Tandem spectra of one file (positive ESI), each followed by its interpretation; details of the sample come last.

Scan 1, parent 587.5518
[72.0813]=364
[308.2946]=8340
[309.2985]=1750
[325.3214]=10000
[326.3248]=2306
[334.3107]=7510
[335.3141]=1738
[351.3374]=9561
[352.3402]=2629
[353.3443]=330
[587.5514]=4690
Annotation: Likely formula C38H70N2O2 ([M+H]+, ion C38H71N2O2+). Elutes at 10.7 min.
Fragment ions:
587.5514: C38H71N2O2+ precursor
351.3374: C22H43N2O+
334.3107: C22H40NO+
325.3214: C20H41N2O+
308.2946: C20H38NO+
Possible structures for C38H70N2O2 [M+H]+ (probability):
0.16 CCCCCC=CCC=CCCCCCCCC(=O)NCCCCNC(=O)CCCCCCCC=CCCCCCC (in silico)
0.84 none of these

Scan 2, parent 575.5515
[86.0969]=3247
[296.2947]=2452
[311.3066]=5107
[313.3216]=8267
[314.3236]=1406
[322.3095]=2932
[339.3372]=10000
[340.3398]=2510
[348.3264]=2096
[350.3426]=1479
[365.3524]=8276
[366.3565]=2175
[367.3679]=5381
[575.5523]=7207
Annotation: Formula candidates: C37H71N2O2+ (72% of fragment height). Under C37H71N2O2+: fragments: 367.3679 C23H47N2O+, 365.3524 C23H45N2O+, 350.3426 C23H44NO+, 348.3264 C23H42NO+, 339.3372 C21H43N2O+, 322.3095 C21H40NO+, 313.3216 C19H41N2O+, 311.3066 C19H39N2O+, 296.2947 C19H38NO+, 86.0969 C5H12N+. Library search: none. Elutes at 10.7 min.

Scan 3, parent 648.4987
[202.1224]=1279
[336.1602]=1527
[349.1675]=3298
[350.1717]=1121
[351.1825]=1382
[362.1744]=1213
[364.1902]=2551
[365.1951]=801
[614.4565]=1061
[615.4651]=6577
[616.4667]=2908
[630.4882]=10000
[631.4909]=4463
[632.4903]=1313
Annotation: Best ion formula, uncertain: C42H66NO4+. Elutes at 10.8 min.
Fragment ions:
630.4882: C42H64NO3+ (H2O lost)
615.4651: C41H61NO3+•
614.4565: C41H60NO3+ (CH6O lost)
364.1902: C23H26NO3+
351.1825: C22H25NO3+•
349.1675: C22H23NO3+•
336.1602: C21H22NO3+
202.1224: C13H16NO+

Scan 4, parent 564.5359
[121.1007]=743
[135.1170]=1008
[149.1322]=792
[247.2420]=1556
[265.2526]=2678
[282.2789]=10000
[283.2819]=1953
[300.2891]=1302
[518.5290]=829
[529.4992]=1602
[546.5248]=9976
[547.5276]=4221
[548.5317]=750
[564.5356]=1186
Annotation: Likely the lipid Cer 36:2;O2 (C36H69NO3, [M+H]+). Elutes at 10.8 min.
Fragment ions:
564.5356: C36H70NO3+ precursor
546.5248: C36H68NO2+ (H2O lost)
529.4992: C36H65O2+ (H2O + NH3 lost)
518.5290: C35H68NO+ (CH2O2 lost)
300.2891: C18H38NO2+
282.2789: C18H36NO+
265.2526: C18H33O+
247.2420: C18H31+
149.1322: C11H17+
135.1170: C10H15+
121.1007: C9H13+

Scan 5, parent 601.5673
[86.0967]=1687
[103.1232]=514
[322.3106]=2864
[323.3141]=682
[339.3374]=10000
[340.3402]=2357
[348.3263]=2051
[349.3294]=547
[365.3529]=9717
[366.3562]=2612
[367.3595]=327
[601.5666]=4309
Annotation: Likely formula C39H72N2O2 ([M+H]+, ion C39H73N2O2+). Elutes at 10.8 min.
Fragment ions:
601.5666: C39H73N2O2+ precursor
365.3529: C23H45N2O+
348.3263: C23H42NO+
339.3374: C21H43N2O+
322.3106: C21H40NO+
103.1232: C5H15N2+
86.0967: C5H12N+
Possible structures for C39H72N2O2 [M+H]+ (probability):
0.21 CCCCCC=CCC=CCCCCCCCC(=O)NCCCCCNC(=O)CCCCCCCC=CCCCCCC (in silico)
0.79 none of these

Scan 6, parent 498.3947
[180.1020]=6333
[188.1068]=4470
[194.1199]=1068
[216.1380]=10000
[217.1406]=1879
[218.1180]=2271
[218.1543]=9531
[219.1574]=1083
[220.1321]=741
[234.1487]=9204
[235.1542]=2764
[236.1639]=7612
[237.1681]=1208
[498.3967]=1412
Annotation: Best ion formula, uncertain: C32H52NO3+. Elutes at 10.9 min.
Fragment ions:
498.3967: C32H52NO3+ precursor
236.1639: C14H22NO2+
234.1487: C14H20NO2+
220.1321: C13H18NO2+
218.1543: C14H20NO+
218.1180: C13H16NO2+
216.1380: C14H18NO+
188.1068: C12H14NO+
180.1020: C10H14NO2+

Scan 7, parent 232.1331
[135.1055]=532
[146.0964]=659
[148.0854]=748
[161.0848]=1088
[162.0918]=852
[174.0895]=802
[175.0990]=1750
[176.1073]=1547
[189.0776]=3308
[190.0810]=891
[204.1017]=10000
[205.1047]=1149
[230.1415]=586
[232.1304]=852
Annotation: Likely formula C14H17NO2 ([M+H]+, ion C14H18NO2+). Elutes at 10.9 min.
Fragment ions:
232.1304: C14H18NO2+ precursor
204.1017: C12H14NO2+ (C2H4 lost)
189.0776: C11H11NO2+•
176.1073: C11H14NO+ (C3H4O lost)
175.0990: C11H13NO+•
162.0918: C10H12NO+ (C4H6O lost)
146.0964: C10H12N+ (C4H6O2 lost)
Possible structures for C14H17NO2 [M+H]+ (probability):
0.17 6-ethoxy-2,2,4-trimethylquinolin-8-one, CCOC1=CC(=O)C2=NC(C)(C)C=C(C)C2=C1
0.83 none of these

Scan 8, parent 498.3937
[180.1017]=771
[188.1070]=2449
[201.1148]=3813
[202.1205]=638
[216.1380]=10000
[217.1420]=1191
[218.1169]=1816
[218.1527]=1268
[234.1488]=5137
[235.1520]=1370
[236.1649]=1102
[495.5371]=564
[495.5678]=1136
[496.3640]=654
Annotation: Best ion formula, uncertain: C32H52NO3+. Elutes at 10.9 min.
Fragment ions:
236.1649: C14H22NO2+
234.1488: C14H20NO2+
218.1169: C13H16NO2+
216.1380: C14H18NO+
201.1148: C13H15NO+•
188.1070: C12H14NO+
180.1017: C10H14NO2+

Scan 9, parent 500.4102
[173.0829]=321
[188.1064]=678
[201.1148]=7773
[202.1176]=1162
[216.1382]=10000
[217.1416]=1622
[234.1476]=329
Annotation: Best ion formula, uncertain: C32H54NO3+. A better scan would help confirm this. Elutes at 11.0 min.
Fragment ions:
216.1382: C14H18NO+
201.1148: C13H15NO+•
188.1064: C12H14NO+

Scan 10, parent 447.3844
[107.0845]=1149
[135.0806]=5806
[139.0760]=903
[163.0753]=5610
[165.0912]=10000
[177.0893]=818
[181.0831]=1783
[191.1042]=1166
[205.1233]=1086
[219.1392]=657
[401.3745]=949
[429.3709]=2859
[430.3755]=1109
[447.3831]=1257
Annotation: Best ion formula, uncertain: C29H51O3+. Another ion of the same compound would help confirm this. Elutes at 11.0 min.
Fragment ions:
447.3831: C29H51O3+ precursor
429.3709: C29H49O2+ (H2O lost)
165.0912: C10H13O2+
163.0753: C10H11O2+
139.0760: C8H11O2+
135.0806: C9H11O+
107.0845: C8H11+

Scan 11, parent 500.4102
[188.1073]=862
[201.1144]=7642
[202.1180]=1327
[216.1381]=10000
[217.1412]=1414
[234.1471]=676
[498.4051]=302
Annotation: Best ion formula, uncertain: C32H54NO3+. A better scan would help confirm this. Elutes at 11.0 min.
Fragment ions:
216.1381: C14H18NO+
201.1144: C13H15NO+•
188.1073: C12H14NO+

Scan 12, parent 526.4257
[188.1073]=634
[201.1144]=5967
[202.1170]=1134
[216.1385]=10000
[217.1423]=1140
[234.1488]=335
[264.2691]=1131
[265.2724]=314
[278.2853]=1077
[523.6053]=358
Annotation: Best ion formula, uncertain: C34H56NO3+. Elutes at 11.0 min.
Fragment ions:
264.2691: C18H34N+
216.1385: C14H18NO+
201.1144: C13H15NO+•
188.1073: C12H14NO+

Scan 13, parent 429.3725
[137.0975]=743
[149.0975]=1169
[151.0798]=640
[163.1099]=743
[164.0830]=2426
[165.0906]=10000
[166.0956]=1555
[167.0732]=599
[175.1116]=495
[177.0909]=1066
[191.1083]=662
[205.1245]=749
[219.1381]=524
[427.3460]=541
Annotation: Likely formula C29H48O2 ([M+H]+, ion C29H49O2+). A better scan would help confirm this. Elutes at 11.0 min.
Fragment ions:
219.1381: C14H19O2+
177.0909: C11H13O2+
175.1116: C12H15O+
165.0906: C10H13O2+
164.0830: C10H12O2+•
Possible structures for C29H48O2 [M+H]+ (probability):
0.17 Cc1c(C)c2c(c(C)c1O)CCC(C)(C=CCC(C)CCCC(C)CCCC(C)C)O2
0.05 Cc1c(C)c2c(c(C)c1O)CCC(C)(CCCC(C)CCCC(C)CCC1CC1C)O2
0.04 C=C(C)C(CCC(C)CCCC(C)C)CCC1(C)CCc2c(C)c(O)c(C)c(C)c2O1
0.03 CCCCCCCCCCCCCC=CCC1(C)CCc2c(C)c(O)c(C)c(C)c2O1
0.71 none of these

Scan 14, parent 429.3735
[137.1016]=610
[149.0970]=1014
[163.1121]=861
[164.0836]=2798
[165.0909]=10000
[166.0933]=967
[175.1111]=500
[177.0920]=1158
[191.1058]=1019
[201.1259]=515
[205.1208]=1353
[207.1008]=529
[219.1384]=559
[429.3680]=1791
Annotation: Likely formula C29H48O2 ([M+H]+, ion C29H49O2+). A better scan would help confirm this. Elutes at 11.1 min.
Fragment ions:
429.3680: C29H49O2+ precursor
219.1384: C14H19O2+
191.1058: C12H15O2+
175.1111: C12H15O+
165.0909: C10H13O2+
164.0836: C10H12O2+•
163.1121: C11H15O+
149.0970: C10H13O+
Possible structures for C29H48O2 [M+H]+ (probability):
0.17 Cc1c(C)c2c(c(C)c1O)CCC(C)(C=CCC(C)CCCC(C)CCCC(C)C)O2
0.05 Cc1c(C)c2c(c(C)c1O)CCC(C)(CCCC(C)CCCC(C)CCC1CC1C)O2
0.04 C=C(C)C(CCC(C)CCCC(C)C)CCC1(C)CCc2c(C)c(O)c(C)c(C)c2O1
0.03 CCCCCCCCCCCCCC=CCC1(C)CCc2c(C)c(O)c(C)c(C)c2O1
0.71 none of these

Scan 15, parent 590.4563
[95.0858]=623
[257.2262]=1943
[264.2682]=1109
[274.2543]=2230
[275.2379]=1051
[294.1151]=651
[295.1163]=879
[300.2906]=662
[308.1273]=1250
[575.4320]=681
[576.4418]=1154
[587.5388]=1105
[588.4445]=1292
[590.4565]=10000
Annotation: Low-mass fragments fit 95.0858 C7H11+. No formula scored well. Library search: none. Elutes at 11.1 min.

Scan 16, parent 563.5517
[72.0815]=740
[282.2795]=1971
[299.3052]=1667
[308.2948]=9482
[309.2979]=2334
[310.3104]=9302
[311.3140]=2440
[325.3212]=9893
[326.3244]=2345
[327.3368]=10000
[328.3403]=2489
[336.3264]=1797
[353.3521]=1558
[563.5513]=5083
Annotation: Likely formula C36H70N2O2 ([M+H]+, ion C36H71N2O2+). Elutes at 11.1 min.
Fragment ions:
563.5513: C36H71N2O2+ precursor
353.3521: C22H45N2O+
336.3264: C22H42NO+
327.3368: C20H43N2O+
325.3212: C20H41N2O+
310.3104: C20H40NO+
308.2948: C20H38NO+
299.3052: C18H39N2O+
282.2795: C18H36NO+
72.0815: C4H10N+
Possible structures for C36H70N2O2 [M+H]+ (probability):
0.14 CCCCCCC=CCCCCCCCC(=O)NCCCCNC(=O)CCCCCCCCCCCCCCC (in silico)
0.08 N-[2-(hexadecanoylamino)ethyl]octadec-9-enamide, CCCCCCCCC=CCCCCCCCC(=O)NCCNC(=O)CCCCCCCCCCCCCCC
0.06 CCCCCCCCC=CCCCCCCCC(=O)NCCCCNC(=O)CCCCCCCCCCCCC (in silico)
0.72 none of these

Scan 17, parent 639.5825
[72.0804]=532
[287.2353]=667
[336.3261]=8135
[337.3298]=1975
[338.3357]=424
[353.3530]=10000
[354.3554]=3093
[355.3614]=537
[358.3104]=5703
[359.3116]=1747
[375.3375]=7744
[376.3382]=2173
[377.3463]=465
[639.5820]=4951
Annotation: Formula candidates: C42H75N2O2+ (57% of fragment height). If right, neutral C42H74N2O2, [M+H]+. Under C42H75N2O2+: fragments: 375.3375 C24H43N2O+, 358.3104 C24H40NO+, 353.3530 C22H45N2O+, 336.3261 C22H42NO+, 72.0804 C4H10N+. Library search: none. Elutes at 11.1 min.

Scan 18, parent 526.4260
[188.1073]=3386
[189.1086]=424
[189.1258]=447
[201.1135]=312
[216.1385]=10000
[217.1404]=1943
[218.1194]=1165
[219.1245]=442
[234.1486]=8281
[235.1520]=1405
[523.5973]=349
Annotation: Best ion formula, uncertain: C34H56NO3+. A better scan would help confirm this. Elutes at 11.2 min.
Fragment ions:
234.1486: C14H20NO2+
216.1385: C14H18NO+
188.1073: C12H14NO+

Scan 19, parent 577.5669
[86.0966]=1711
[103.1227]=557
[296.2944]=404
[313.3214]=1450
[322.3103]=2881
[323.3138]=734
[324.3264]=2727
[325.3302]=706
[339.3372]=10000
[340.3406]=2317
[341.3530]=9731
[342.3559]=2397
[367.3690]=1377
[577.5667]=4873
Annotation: Likely formula C37H72N2O2 ([M+H]+, ion C37H73N2O2+). Elutes at 11.2 min.
Fragment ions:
577.5667: C37H73N2O2+ precursor
367.3690: C23H47N2O+
341.3530: C21H45N2O+
339.3372: C21H43N2O+
324.3264: C21H42NO+
322.3103: C21H40NO+
313.3214: C19H41N2O+
296.2944: C19H38NO+
103.1227: C5H15N2+
86.0966: C5H12N+
Possible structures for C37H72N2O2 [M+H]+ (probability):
0.21 CCCCCCC=CCCCCCCCC(=O)NCCCCCNC(=O)CCCCCCCCCCCCCCC (in silico)
0.79 none of these

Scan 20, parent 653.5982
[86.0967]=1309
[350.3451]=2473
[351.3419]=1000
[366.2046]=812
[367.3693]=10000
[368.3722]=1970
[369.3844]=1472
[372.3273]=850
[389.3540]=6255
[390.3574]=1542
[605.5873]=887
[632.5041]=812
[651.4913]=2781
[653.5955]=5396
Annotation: Formula candidates: C43H77N2O2+ (48% of fragment height). Under C43H77N2O2+: fragment formulas: 389.3540 C25H45N2O+, 372.3273 C25H42NO+, 369.3844 C23H49N2O+, 367.3693 C23H47N2O+, 86.0967 C5H12N+. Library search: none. Elutes at 11.3 min.

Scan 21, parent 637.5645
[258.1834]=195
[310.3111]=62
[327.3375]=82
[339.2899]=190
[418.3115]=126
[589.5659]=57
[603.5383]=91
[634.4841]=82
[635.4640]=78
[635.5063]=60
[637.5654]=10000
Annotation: Likely formula C40H74N2O2 ([M+Na]+, ion C40H74N2NaO2+). Another ion of the same compound would help confirm this. Elutes at 11.3 min.
Fragment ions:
637.5654: C40H74N2NaO2+ precursor
339.2899: C22H38NNa+•
327.3375: C20H43N2O+
310.3111: C20H40NO+
258.1834: C15H25NNaO+

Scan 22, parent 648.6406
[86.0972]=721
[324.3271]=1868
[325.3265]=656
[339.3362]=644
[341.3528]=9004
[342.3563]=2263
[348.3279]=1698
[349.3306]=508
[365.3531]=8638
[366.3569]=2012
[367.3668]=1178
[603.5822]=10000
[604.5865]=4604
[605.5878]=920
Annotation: Mass differences fit C2H7N to 603.5822. Formula candidates: C41H82N3O2+ (53% of fragment height). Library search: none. Elutes at 11.4 min.

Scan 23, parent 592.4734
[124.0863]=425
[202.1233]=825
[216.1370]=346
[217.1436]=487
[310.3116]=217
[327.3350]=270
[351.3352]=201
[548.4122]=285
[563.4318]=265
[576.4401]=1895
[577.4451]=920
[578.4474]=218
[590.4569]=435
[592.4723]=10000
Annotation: Low-mass fragments fit 124.0863 C6H10N3+. No formula scored well. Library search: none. Elutes at 11.4 min.

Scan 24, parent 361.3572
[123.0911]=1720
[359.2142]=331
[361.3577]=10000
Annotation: Likely formula C24H45N2 ([M]+, ion C24H45N2+). Elutes at 11.5 min.
Fragment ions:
361.3577: C24H45N2+ precursor
123.0911: C7H11N2+
Possible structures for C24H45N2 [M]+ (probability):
0.19 CCCCCCCCCCCCCCCCC[n+]1ccc(N(C)C)cc1 (in silico)
0.04 CC(C)CCCC(C)CCCC(C)CCCC[n+]1ccc(N(C)C)cc1
0.77 none of these

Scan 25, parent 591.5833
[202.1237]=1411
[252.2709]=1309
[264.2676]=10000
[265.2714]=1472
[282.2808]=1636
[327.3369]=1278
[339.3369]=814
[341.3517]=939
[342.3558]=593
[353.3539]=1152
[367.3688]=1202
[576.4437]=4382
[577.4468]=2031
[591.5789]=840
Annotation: Best ion formula, uncertain: C38H75N2O2+. Elutes at 11.6 min.
Fragment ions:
591.5789: C38H75N2O2+ precursor
367.3688: C23H47N2O+
353.3539: C22H45N2O+
341.3517: C21H45N2O+
339.3369: C21H43N2O+
327.3369: C20H43N2O+
264.2676: C18H34N+
Possible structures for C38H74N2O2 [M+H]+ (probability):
0.37 CCCCCCCCCCCCCC=CC(O)C(CN1CCCC1)NC(=O)CCCCCCCCCCCCCCC
0.63 none of these

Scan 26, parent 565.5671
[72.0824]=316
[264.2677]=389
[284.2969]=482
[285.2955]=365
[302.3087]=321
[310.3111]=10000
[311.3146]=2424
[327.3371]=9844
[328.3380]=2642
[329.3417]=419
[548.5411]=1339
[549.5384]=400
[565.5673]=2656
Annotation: Tentatively N-[4-(hexadecanoylamino)butyl]hexadecanamide, CCCCCCCCCCCCCCCC(=O)NCCCCNC(=O)CCCCCCCCCCCCCCC or a related isomer (C36H72N2O2, [M+H]+). Elutes at 11.7 min.
Fragment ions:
565.5673: C36H73N2O2+ precursor
548.5411: C36H70NO2+ (NH3 lost)
327.3371: C20H43N2O+
310.3111: C20H40NO+
Possible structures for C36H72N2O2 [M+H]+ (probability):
0.68 N-[4-(hexadecanoylamino)butyl]hexadecanamide, CCCCCCCCCCCCCCCC(=O)NCCCCNC(=O)CCCCCCCCCCCCCCC
0.04 N-[2-(hexadecanoylamino)ethyl]octadecanamide, CCCCCCCCCCCCCCCCCC(=O)NCCNC(=O)CCCCCCCCCCCCCCC
0.28 none of these

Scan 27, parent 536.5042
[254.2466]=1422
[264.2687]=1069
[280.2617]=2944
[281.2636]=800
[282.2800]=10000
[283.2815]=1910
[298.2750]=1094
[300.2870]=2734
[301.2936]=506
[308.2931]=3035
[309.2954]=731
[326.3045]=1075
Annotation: Best ion formula, uncertain: C34H66NO3+. Elutes at 11.7 min.
Fragment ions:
326.3045: C20H40NO2+
298.2750: C18H36NO2+
282.2800: C18H36NO+
264.2687: C18H34N+
254.2466: C16H32NO+

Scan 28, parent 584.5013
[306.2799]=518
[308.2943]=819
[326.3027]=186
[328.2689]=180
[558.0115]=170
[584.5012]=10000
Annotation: Best ion formula, uncertain: C36H67NNaO3+. Another ion of the same compound would help confirm this. Elutes at 11.8 min.
Fragment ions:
584.5012: C36H67NNaO3+ precursor
308.2943: C20H38NO+
306.2799: C20H36NO+

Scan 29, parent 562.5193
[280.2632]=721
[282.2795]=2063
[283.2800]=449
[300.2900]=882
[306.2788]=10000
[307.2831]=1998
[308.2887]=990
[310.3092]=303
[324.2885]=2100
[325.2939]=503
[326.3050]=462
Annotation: Likely formula C36H67NO3 ([M+H]+, ion C36H68NO3+). Elutes at 11.8 min.
Fragment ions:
326.3050: C20H40NO2+
324.2885: C20H38NO2+
306.2788: C20H36NO+
300.2900: C18H38NO2+
282.2795: C18H36NO+
280.2632: C18H34NO+
Possible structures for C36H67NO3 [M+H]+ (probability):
0.15 CCCCCC=CCC=CCCCCCCCC(=O)NCCOC(=O)CCCCCCCCCCCCCCC (in silico)
0.03 2-(hexadecanoylamino)ethyl (9Z,12Z)-octadeca-9,12-dienoate, CCCCCC=CCC=CCCCCCCCC(=O)OCCNC(=O)CCCCCCCCCCCCCCC
0.82 none of these

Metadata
Source given for the study: food metagenome
MS platform: maXis
Material: Fish_based_zoo
Method: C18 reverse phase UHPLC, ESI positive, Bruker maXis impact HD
Setting: solid material, frozen
Extract: ethanol-water (19:1)
Food category: food_source_complex
Data set: GFOP - Food - Beverage - Data set 1
Tags: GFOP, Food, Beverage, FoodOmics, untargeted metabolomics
